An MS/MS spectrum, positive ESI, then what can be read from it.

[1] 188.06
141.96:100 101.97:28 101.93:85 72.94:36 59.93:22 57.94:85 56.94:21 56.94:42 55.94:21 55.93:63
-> Likely inorganic or metal-containing ion. This scan alone may not settle the call. Confidence 0.78. tR 2.7 min.

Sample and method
Acquired on: ABI Sciex 5600 TripleTOF
Run type: standard
This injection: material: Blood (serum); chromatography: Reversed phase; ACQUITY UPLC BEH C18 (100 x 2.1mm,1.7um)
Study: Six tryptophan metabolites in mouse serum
